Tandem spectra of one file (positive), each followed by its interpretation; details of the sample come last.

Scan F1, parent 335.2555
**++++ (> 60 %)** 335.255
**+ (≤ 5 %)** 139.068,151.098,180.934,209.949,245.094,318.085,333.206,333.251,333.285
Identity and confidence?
Ion formula probably C21H35O3+. A better scan would help confirm this. Retention 451 s.

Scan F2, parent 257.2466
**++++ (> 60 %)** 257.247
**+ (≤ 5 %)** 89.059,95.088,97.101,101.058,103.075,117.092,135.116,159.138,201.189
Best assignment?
Ion formula C16H33O2+; adduct and structure open. Retention 460 s.

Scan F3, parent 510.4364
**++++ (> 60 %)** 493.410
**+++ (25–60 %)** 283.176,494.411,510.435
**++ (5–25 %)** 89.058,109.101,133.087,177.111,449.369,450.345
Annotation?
[M+NH4]+ of C27H56O7; a weak lead is CCCCCCCCCCCCCCCOCCOCCOCCOCCOCCOCCO or something close to it. Class: Organooxygen compounds. Estimated probability 0.59. Retention 465 s.
Peak assignments: 109.101 = C8H13+; 283.176 = C12H27O7+; 493.410 = C27H57O7+ loss of NH3; 510.435 = C27H60NO7+ precursor
Structure candidates for C27H56O7 [M+NH4]+, most likely first: CCCCCCCCCCCCCCCOCCOCCOCCOCCOCCOCCO, p=0.59; not listed, p=0.41

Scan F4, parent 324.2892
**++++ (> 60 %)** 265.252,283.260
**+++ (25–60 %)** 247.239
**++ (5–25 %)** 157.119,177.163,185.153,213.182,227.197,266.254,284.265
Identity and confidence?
Ion formula C20H38NO2+; adduct and structure open. A better scan would help confirm this. Estimated probability 0.97. Retention 469 s.
Peak assignments: 177.163 = C13H21+ loss of C7H17NO2; 185.153 = C11H21O2+ loss of C9H17N; 265.252 = C18H33O+ loss of C2H5NO; 283.260 = C18H35O2+ loss of C2H3N

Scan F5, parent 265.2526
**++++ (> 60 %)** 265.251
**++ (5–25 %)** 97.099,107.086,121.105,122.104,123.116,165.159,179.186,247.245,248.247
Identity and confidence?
Ion formula probably C18H33O+. Retention 470 s.

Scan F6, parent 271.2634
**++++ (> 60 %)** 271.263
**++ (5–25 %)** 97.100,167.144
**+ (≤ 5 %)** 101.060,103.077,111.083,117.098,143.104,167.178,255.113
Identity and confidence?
Ion formula probably C17H35O2+. Retention 472 s.

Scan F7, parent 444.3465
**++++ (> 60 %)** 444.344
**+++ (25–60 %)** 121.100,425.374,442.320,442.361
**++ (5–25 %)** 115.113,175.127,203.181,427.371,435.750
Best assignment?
Ion formula probably C28H46NO3+. A better scan would help confirm this. Some main peaks are unassigned, so the spectrum may be mixed. Retention 476 s.

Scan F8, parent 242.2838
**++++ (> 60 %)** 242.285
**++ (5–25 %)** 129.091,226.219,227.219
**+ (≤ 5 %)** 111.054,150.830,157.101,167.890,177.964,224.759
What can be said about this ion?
Ion formula probably C16H36N+. Retention 479 s.

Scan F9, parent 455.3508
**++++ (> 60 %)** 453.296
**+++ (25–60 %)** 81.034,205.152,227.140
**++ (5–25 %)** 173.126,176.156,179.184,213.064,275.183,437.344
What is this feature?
Ion formula probably C30H47O3+. A better scan would help confirm this. Retention 480 s.

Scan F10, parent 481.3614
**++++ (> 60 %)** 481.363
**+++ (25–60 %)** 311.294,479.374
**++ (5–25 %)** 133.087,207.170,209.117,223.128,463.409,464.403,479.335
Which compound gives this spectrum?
No confident formula. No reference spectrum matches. Retention 483 s.

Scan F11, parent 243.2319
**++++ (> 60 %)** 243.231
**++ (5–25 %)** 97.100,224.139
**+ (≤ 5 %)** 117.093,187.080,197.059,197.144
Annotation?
Ion C15H31O2+, likely [M+H]+ of C15H30O2; structure open. Retention 484 s.

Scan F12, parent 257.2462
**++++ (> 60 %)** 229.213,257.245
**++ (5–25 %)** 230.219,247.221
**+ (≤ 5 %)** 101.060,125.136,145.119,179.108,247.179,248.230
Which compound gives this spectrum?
Ion formula C16H33O2+; adduct and structure open. A better scan would help confirm this. Some main peaks are unassigned, so the spectrum may be mixed. Retention 500 s.

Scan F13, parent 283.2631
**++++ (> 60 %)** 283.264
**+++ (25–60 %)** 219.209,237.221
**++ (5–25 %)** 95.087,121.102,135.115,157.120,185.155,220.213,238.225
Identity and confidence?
Ion C18H35O2+, likely [M+H]+ of C18H34O2; structure open. Estimated probability 0.84. Retention 507 s.
Peak assignments: 95.087 = C7H11+ loss of C11H24O2; 121.102 = C9H13+ loss of C9H22O2; 185.155 = C11H21O2+ loss of C7H14; 219.209 = C16H27+ loss of C2H8O2; 237.221 = C16H29O+ loss of C2H6O; 283.264 = C18H35O2+ precursor

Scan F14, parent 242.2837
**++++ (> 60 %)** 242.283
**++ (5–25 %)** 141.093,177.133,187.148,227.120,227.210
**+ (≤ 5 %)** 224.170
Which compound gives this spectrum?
Ion formula C16H36N+; adduct and structure open. Retention 512 s.

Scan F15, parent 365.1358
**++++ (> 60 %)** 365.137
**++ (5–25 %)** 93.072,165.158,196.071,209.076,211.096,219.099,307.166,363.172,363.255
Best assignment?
Ion formula probably C20H22NaO5+. Another ion of the same compound would help confirm this. Retention 517 s.

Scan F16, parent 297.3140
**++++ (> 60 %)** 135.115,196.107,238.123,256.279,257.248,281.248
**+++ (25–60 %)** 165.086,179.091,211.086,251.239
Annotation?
Ion formula probably C20H41O+. A better scan would help confirm this. Some main peaks are unassigned, so the spectrum may be mixed. Retention 524 s.

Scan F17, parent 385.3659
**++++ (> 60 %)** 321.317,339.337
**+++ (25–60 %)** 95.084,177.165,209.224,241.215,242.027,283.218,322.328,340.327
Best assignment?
Ion formula probably C24H49O3+. Some main peaks are unassigned, so the spectrum may be mixed. Retention 527 s.

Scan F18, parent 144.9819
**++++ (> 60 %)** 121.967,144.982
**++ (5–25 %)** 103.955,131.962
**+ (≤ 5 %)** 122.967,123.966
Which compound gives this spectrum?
Ion formula probably C2H7ClO3P+. A better scan would help confirm this. Some main peaks are unassigned, so the spectrum may be mixed. Retention 534 s.

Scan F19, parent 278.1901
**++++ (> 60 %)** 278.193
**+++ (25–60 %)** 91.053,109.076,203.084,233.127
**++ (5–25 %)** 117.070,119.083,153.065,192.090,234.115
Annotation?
Small ions: 117.070 C9H9+. No confident formula. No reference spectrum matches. Retention 538 s.

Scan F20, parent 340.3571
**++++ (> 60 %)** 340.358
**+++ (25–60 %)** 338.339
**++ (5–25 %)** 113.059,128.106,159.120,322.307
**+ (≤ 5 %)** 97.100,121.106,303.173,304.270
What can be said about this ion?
Ion formula probably C22H46NO+. Retention 538 s.

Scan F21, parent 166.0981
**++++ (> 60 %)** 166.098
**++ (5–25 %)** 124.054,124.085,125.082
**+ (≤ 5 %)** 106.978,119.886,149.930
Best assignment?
Ion formula probably C8H12N3O+. A better scan would help confirm this. Retention 558 s.

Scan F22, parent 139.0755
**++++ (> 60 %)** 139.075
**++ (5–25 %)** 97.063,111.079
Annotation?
Ion formula probably C8H11O2+. A better scan would help confirm this. Estimated probability 0.85. Retention 567 s.
Peak assignments: 97.063 = C6H9O+ loss of C2H2O; 111.079 = C7H11O+ loss of CO; 139.075 = C8H11O2+ precursor
Structure candidates for C8H10O2 [M+H]+, most likely first: 2,2,4-trimethylcyclopent-4-ene-1,3-dione, CC1=CC(=O)C(C)(C)C1=O, p=0.11; 6-methyl-1,3,6,6a-tetrahydrocyclopenta[c]furan-5-one, CC1C(=O)C=C2COCC21, p=0.07; 1,5-dimethyl-7-oxabicyclo[2.2.1]hept-5-en-2-one, CC1=CC2(C)OC1CC2=O, p=0.05; not listed, p=0.77

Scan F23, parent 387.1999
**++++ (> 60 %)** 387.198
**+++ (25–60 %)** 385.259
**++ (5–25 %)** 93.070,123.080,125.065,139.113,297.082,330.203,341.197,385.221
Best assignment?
Small ions: 139.113 C9H15O+, 93.070 C7H9+. No confident formula. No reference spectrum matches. Retention 571 s.

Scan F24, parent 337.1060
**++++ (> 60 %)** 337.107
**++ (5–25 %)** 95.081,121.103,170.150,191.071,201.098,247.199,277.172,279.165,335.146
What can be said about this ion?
Ion formula probably C18H18NaO5+. A better scan would help confirm this. Some main peaks are unassigned, so the spectrum may be mixed. Retention 576 s.

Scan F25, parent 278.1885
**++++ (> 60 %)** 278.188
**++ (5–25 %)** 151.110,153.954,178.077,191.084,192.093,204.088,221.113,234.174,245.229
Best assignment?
Ion formula C20H24N+; adduct and structure open. A better scan would help confirm this. Retention 580 s.

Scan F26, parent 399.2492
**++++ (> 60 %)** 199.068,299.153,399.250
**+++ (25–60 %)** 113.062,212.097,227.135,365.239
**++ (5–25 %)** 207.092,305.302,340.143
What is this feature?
Ion formula probably C18H40O7P+. A better scan would help confirm this. Some main peaks are unassigned, so the spectrum may be mixed. Retention 581 s.

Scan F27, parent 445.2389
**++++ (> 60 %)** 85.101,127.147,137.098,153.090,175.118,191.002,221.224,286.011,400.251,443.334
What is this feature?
Small ions: 127.147 C9H19+, 85.101 C6H13+. No confident formula. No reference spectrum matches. Retention 583 s.

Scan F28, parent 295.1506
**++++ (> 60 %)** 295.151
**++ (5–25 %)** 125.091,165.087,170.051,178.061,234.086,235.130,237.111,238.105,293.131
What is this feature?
Ion formula probably C14H24NaO5+. This spectrum alone may not be enough to confirm it. Retention 587 s.

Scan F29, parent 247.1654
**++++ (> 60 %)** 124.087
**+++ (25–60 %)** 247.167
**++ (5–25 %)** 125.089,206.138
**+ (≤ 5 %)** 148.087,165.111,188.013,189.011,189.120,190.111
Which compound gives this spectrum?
Ion formula C12H19N6+; adduct and structure open. A better scan would help confirm this. Estimated probability 0.96. Retention 595 s.
Peak assignments: 124.087 = C6H10N3+ loss of C6H9N3; 206.138 = C10H16N5+ loss of C2H3N; 247.167 = C12H19N6+ precursor

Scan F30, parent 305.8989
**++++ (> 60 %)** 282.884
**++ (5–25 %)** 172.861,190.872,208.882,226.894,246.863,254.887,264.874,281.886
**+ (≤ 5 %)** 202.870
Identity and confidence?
Likely inorganic or metal-containing ion. Estimated probability 0.80. Retention 597 s.

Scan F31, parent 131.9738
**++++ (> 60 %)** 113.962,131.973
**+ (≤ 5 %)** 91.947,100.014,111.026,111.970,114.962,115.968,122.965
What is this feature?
Likely inorganic or metal-containing ion. Estimated probability 0.80. Retention 598 s.

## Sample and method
Organism: Homo sapiens
Mass spectrometer: maXis
Preparation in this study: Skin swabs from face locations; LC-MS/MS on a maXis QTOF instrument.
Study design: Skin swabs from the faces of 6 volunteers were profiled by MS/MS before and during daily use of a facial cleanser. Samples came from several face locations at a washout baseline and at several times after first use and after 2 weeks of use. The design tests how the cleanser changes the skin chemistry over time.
Treatment: no cleanser (washout, water only)
Material: facial skin swab
Time: end of washout, week 4
Data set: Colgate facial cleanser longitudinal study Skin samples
Tags: Facial cleanser, skin, temporal
